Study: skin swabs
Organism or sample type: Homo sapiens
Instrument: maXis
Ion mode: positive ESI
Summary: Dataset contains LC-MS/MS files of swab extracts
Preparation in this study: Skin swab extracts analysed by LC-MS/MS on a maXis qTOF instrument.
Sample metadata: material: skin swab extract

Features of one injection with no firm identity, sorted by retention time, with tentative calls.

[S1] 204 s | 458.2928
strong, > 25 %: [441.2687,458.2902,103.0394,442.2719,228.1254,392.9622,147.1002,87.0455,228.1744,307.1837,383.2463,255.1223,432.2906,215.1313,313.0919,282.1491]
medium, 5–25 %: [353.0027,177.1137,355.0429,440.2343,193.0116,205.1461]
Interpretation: Precursor loses NH3 to 441.2687. Formula candidates: C24H44NO5S+ 0.61. Top candidate: [M+NH4]+ of C24H40O5S. If C24H44NO5S+: fragment formulas: 441.2687 C24H41O5S+, 255.1223 C13H19O5+, 228.1744 C16H22N+, 228.1254 C11H18NO4+, 147.1002 C7H15O3+, 103.0394 C4H7O3+, 87.0455 C4H7O2+. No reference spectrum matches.

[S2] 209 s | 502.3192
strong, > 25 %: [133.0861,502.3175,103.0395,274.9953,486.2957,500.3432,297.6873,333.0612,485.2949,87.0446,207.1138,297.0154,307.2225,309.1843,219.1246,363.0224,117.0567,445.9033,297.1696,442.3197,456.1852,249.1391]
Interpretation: Precursor loses NH3 to 485.2949. By mass alone: 87.0446 C4H7O2+. No formula scored well. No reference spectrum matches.

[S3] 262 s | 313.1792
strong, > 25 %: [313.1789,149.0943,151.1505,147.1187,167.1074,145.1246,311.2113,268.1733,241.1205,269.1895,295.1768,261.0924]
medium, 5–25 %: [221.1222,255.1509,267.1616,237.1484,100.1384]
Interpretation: Ion formula probably C20H25O3+. Another ion of the same compound would help confirm this.

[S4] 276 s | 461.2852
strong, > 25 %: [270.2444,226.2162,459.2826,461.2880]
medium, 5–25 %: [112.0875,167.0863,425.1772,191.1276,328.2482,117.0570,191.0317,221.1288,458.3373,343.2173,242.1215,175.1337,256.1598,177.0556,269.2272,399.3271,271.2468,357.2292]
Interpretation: Formula candidates: C22H41N2O8+ 0.10. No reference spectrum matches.
